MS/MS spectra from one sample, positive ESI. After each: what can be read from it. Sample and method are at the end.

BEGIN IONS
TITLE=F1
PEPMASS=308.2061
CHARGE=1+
169.1222 100 C10H17O2+ loss of C4H13NO4
133.1012 73 C10H13+ loss of C4H17NO6
85.0285 62 C4H5O2+
151.1118 59 C10H15O+ loss of C4H15NO5
85.0649 56 C5H9O+
71.0494 53 C4H7O+
109.1011 33 C8H13+ loss of C6H17NO6
291.1261 28
91.0543 26 C7H7+
130.0501 21 C5H8NO3+ loss of C9H22O3
249.0763 19
107.0855 18 C8H11+
67.0546 17 C5H7+
181.0864 17
123.1170 16 C9H15+ loss of C5H15NO6
165.0913 16 C10H13O2+ loss of C4H17NO4
93.0698 15 C7H9+
139.0757 14 C8H11O2+ loss of C6H19NO4
END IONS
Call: Ion formula probably C14H30NO6+. Another ion of the same compound would help confirm this. Estimated probability 0.54. Elutes at 2.5 min.

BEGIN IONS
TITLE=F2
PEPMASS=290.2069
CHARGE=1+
130.0500 100 C5H8NO3+ loss of C8H20N2O
129.0659 45 C5H9N2O2+ loss of C8H19NO2
147.0764 37 C5H11N2O3+ loss of C8H17NO
245.1493 27 C11H21N2O4+ loss of C2H7N
84.0446 13 C4H6NO+
116.1070 12 C6H14NO+ loss of C7H14N2O3
228.1230 11
83.0605 8 C4H7N2+
101.0710 7 C4H9N2O+ loss of C9H19NO3
227.1391 6 C11H19N2O3+ loss of C2H9NO
99.0806 6 C6H11O+ loss of C7H17N3O3
71.0858 4 C5H11+
85.0285 4 C4H5O2+
266.0325 4
245.0972 4
248.0234 4
86.0964 3
273.1239 3
END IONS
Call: Ion formula probably C13H28N3O4+. Estimated probability 0.60. Elutes at 2.3 min.

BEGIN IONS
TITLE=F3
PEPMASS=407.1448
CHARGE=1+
231.1128 100 C13H15N2O2+ loss of C6H8O6
213.1022 43 C13H13N2O+ loss of C6H10O7
135.0552 30 C7H7N2O+
232.1161 6
214.1057 3
END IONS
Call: Ion formula probably C19H23N2O8+. Estimated probability 0.58. Elutes at 2.7 min.

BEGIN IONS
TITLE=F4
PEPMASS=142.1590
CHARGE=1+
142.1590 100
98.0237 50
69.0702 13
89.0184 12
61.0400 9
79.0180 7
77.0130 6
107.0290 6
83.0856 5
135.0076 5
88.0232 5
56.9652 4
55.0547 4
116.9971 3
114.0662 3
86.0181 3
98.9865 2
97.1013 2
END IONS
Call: Ion formula probably C9H20N+. Elutes at 2.6 min.

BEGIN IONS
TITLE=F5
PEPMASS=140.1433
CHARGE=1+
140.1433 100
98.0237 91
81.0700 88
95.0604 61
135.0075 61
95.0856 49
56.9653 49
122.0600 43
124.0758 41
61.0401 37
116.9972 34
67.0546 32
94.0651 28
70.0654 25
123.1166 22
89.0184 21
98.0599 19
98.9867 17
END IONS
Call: The ion is C9H18N+. Some main peaks are unassigned, so the spectrum may be mixed. Elutes at 2.2 min.

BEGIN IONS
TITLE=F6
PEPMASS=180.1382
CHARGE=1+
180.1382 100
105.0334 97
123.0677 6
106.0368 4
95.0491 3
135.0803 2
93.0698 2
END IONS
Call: The ion is C11H18NO+. Elutes at 2.6 min.

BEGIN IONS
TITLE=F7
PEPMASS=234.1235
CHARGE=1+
216.1133 100 C12H14N3O+ loss of H2O
234.1238 73 precursor
148.0867 7 C8H10N3+ loss of C4H6O2
150.0074 6
192.0289 5
217.1162 4
177.0546 3
61.0401 3
87.0440 3
168.0178 2
END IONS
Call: Likely formula C12H15N3O2 ([M+H]+, ion C12H16N3O2+). Estimated probability 0.84. Elutes at 2.4 min.

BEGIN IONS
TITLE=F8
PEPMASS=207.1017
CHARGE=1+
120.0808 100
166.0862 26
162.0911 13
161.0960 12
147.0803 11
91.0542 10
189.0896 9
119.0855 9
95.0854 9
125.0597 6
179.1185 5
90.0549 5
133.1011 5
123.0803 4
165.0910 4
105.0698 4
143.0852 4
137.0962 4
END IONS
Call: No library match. No formula scored well. Neutral losses: CH2O2 to 161.0960, C2H4O2 to 147.0803. By mass alone: 125.0597 C7H9O2+, 119.0855 C9H11+, 95.0854 C7H11+, 91.0542 C7H7+. Elutes at 2.6 min.

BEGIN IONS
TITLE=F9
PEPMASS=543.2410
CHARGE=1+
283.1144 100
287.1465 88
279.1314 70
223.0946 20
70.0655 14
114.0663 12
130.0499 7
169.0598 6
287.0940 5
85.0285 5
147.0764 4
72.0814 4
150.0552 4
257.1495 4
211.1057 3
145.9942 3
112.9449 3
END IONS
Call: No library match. No formula scored well. By mass alone: 130.0499 C5H8NO3+, 114.0663 C4H8N3O+, 70.0655 C4H8N+. Elutes at 2.6 min.

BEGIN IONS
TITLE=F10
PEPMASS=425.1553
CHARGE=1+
70.0290 100 C3H4NO+
245.0921 98 C13H13N2O3+ loss of C6H12O6
217.0975 79 C12H13N2O2+
85.0285 75 C4H5O2+
263.1020 51 C13H15N2O4+ loss of C6H10O5
189.1001 50
213.1485 45 C12H21O3+
149.1324 44 C11H17+
172.0757 43 C11H10NO+
195.1378 41 C12H19O2+
259.1074 39 C14H15N2O3+ loss of C5H10O6
231.1128 38 C13H15N2O2+ loss of C6H10O7
305.1123 35 C15H17N2O5+ loss of C4H8O4
295.1063 29
61.0400 27
120.0806 26 C8H10N+
249.1227 23 C13H17N2O3+ loss of C6H8O6
135.1168 21 C10H15+
END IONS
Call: Likely formula C19H24N2O9 ([M+H]+, ion C19H25N2O9+). Estimated probability 0.88. Elutes at 2.7 min.

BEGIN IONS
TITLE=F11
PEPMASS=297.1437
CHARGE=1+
150.0913 100 C9H12NO+ loss of C5H9NO4
255.1337 76 C12H19N2O4+ loss of C2H2O
213.1233 24 C10H17N2O3+ loss of C4H4O2
192.1018 19 C11H14NO2+ loss of C3H7NO3
297.1452 15 precursor
237.1233 15 C12H17N2O3+ loss of C2H4O2
61.0400 14
84.0808 9 C5H10N+
195.1126 8 C10H15N2O2+ loss of C4H6O3
167.1179 7 C9H15N2O+ loss of C5H6O4
209.1285 7 C11H17N2O2+ loss of C3H4O3
219.1133 5 C12H15N2O2+ loss of C2H6O3
178.0860 5 C10H12NO2+ loss of C4H9NO3
130.0861 5 C6H12NO2+ loss of C8H9NO3
256.1365 5
151.0948 4
177.1027 4
279.1333 2
END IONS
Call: Ion formula probably C14H21N2O5+. Estimated probability 0.51. Elutes at 2.6 min.

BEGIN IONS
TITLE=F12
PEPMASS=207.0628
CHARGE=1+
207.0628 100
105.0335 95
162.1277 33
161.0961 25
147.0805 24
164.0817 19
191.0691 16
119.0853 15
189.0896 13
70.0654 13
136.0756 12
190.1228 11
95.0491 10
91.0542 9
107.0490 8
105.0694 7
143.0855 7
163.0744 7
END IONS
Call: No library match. No formula scored well. By mass alone: 107.0490 C7H7O+, 105.0694 C8H9+, 95.0491 C6H7O+, 91.0542 C7H7+, 70.0654 C4H8N+. Elutes at 2.4 min.

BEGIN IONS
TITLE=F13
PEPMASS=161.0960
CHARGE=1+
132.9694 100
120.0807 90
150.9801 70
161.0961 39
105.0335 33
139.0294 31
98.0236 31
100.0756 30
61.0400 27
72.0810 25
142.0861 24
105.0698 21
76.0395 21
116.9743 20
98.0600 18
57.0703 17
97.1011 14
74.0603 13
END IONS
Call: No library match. No formula scored well. Neutral losses: C4H8 to 105.0335. By mass alone: 120.0807 C8H10N+, 105.0698 C8H9+, 97.1011 C7H13+, 57.0703 C4H9+. Elutes at 2.6 min.

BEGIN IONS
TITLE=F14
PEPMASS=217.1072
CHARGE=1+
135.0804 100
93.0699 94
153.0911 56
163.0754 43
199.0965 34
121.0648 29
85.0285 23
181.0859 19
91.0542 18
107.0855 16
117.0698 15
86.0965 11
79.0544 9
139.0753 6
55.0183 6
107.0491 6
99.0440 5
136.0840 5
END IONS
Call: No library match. No formula scored well. Neutral losses: H2O to 199.0965, 2 H2O to 181.0859, 3 H2O to 163.0754, CH2O2 + H2O to 153.0911. By mass alone: 107.0855 C8H11+, 99.0440 C5H7O2+, 93.0699 C7H9+, 86.0965 C5H12N+, 85.0285 C4H5O2+, 79.0544 C6H7+, 55.0183 C3H3O+. Elutes at 2.3 min.

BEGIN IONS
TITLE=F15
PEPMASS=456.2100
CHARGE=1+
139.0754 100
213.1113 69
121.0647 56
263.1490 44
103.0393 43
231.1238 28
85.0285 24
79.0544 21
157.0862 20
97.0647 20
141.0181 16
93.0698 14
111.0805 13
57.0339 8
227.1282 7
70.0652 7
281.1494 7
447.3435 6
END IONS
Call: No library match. Candidate ion formulas, none certain: C22H31N3NaO6+ (score 0.11, explains 97%). By mass alone: 157.0862 C8H13O3+, 121.0647 C8H9O+, 111.0805 C7H11O+, 103.0393 C4H7O3+, 97.0647 C6H9O+, 93.0698 C7H9+, 85.0285 C4H5O2+, 79.0544 C6H7+, 70.0652 C4H8N+, 57.0339 C3H5O+. Elutes at 2.4 min.

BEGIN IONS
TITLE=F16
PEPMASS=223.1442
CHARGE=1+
223.1443 100 precursor
177.1388 10 C11H17N2+ loss of CH2O2
109.0760 5 C6H9N2+ loss of C6H10O2
205.0982 4
61.0401 4
206.1302 4
163.0029 3
147.0440 2
163.1234 2 C10H15N2+ loss of C2H4O2
120.0681 2 C7H8N2+•
86.0965 2 C5H12N+ loss of C7H7NO2
182.1296 2
108.0680 1 C6H8N2+•
163.0751 1 C10H11O2+ loss of C2H8N2
93.0572 1 C6H7N+•
177.1050 1
95.0492 1 C6H7O+ loss of C6H12N2O
84.9597 1
END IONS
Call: Ion formula probably C12H19N2O2+. Estimated probability 0.83. Elutes at 2.5 min.

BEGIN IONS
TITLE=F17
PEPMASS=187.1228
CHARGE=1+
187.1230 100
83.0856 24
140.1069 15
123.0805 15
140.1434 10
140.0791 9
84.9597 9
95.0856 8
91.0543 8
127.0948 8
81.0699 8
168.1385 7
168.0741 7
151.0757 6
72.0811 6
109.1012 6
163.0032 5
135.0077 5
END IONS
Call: Ion formula probably C12H15N2+. Elutes at 2.4 min.

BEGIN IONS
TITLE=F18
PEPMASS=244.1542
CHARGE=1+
130.0499 100
227.1180 53
185.1072 46
151.0755 43 C9H11O2+ loss of C3H11NO2
161.0963 32 C11H13O+ loss of CH9NO3
123.0804 31 C8H11O+ loss of C4H11NO3
84.0445 30
129.0656 28
106.0652 25
147.0763 23
120.0809 22
198.1119 21 C10H16NO3+ loss of C2H6O
95.0855 17 C7H11+ loss of C5H11NO4
61.0400 16
179.1069 15 C11H15O2+ loss of CH7NO2
68.0499 14
197.1070 14
133.0319 13
END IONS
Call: Ion formula probably C12H22NO4+. Estimated probability 0.88. Elutes at 2.3 min.

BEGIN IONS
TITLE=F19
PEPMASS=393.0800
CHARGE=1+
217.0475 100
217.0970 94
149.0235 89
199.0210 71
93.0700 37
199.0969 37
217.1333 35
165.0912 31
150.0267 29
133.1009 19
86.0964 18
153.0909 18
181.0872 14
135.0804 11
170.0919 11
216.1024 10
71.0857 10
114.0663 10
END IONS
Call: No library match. No formula scored well. Neutral losses: C6H8O6 to 217.0475. By mass alone: 170.0919 C7H12N3O2+, 165.0912 C10H13O2+, 135.0804 C9H11O+, 133.1009 C10H13+, 114.0663 C4H8N3O+, 93.0700 C7H9+, 86.0964 C5H12N+, 71.0857 C5H11+. Elutes at 2.2 min.

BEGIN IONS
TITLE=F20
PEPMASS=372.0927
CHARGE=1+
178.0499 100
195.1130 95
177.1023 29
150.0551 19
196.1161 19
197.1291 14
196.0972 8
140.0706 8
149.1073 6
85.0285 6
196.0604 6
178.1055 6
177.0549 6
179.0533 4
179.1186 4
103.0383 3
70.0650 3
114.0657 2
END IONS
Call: Ion formula probably C15H18NO10+. Another ion of the same compound would help confirm this. Some main peaks are unassigned, so the spectrum may be mixed. Elutes at 2.3 min.

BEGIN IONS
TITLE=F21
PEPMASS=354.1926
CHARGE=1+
85.0285 100 C4H5O2+
193.0859 68 C11H13O3+ loss of C7H15NO3
354.1913 63 precursor
143.1067 58 C8H15O2+
97.1011 29 C7H13+
125.0960 14 C8H13O+
60.0812 14 C3H10N+
295.1160 12
83.0856 11 C6H11+
136.0758 4 C8H10NO+
194.0893 4
178.0861 4
55.0548 3
144.1014 3
177.0655 3
86.0318 3
144.1104 3
132.0805 2
END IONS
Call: Ion formula probably C18H28NO6+. Estimated probability 0.70. Elutes at 2.7 min.

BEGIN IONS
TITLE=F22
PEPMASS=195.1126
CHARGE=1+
195.1127 100 precursor
135.1167 43
177.1023 37 C10H13N2O+ loss of H2O
149.1072 36 C9H13N2+ loss of CH2O2
107.0854 13 C8H11+ loss of C2H4N2O2
93.0699 11 C7H9+ loss of C3H6N2O2
135.0440 7 C8H7O2+ loss of C2H8N2
61.0400 6
70.0654 6 C4H8N+ loss of C6H7NO2
119.0490 6 C8H7O+ loss of C2H8N2O
89.0597 5
135.0075 5
109.0759 5 C6H9N2+ loss of C4H6O2
149.0961 5
116.9971 4
123.0916 4 C7H11N2+ loss of C3H4O2
135.0804 4 C9H11O+ loss of CH4N2O
58.0656 4 C3H8N+ loss of C7H7NO2
END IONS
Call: Likely formula C10H14N2O2 ([M+H]+, ion C10H15N2O2+). Estimated probability 0.72. Elutes at 2.7 min.
Possible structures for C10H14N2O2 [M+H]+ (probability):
- 0.07 3-ethyl-4-(1H-imidazol-5-ylmethyl)oxolan-2-one, CCC1C(=O)OCC1Cc1cnc[nH]1
- 0.06 Laccarin, CC(O)=C1C(O)=NC2C1=NCCC2C
- 0.87 not listed

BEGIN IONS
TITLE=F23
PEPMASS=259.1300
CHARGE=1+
153.0910 100 C9H13O2+ loss of C5H7NaO
61.0401 67
163.0754 18 C10H11O2+ loss of C4H9NaO
135.0805 17 C9H11O+ loss of C5H9NaO2
181.0860 15 C10H13O3+ loss of C4H7Na
93.0699 15 C7H9+ loss of C7H11NaO3
199.0964 11
85.0285 9 C4H5O2+ loss of C10H15NaO
195.1014 7 C11H15O3+ loss of C3H5Na
95.0491 6 C6H7O+ loss of C8H13NaO2
107.0855 5 C8H11+ loss of C6H9NaO3
177.0915 5 C11H13O2+ loss of C3H7NaO
154.0947 5
170.0265 4
159.0803 4
156.1020 3
117.0698 3
138.0549 3
END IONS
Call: Ion formula probably C14H20NaO3+. Another ion of the same compound would help confirm this. Estimated probability 0.75. Elutes at 2.3 min.

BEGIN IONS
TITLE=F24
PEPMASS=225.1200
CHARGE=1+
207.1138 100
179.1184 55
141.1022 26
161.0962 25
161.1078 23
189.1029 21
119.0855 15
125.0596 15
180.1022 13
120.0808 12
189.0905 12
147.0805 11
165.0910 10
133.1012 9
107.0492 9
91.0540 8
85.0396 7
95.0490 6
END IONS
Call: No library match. No formula scored well. By mass alone: 141.1022 C7H13N2O+, 85.0396 C3H5N2O+. Elutes at 2.5 min.

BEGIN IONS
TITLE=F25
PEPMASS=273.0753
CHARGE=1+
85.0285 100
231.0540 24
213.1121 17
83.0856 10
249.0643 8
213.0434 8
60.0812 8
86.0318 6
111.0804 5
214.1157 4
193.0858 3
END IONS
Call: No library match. No formula scored well. By mass alone: 85.0285 C4H5O2+, 83.0856 C6H11+, 60.0812 C3H10N+. Elutes at 2.7 min.

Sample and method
Species: Homo sapiens
Instrument: Q Exactive
Preparation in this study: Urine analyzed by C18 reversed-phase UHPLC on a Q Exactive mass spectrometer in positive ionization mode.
Clinical group: type 1 diabetes
Method: C18 RP-UHPLC positive mode, Q Exactive
Material: urine
Dataset: SEED Grants - - Urine
Accession: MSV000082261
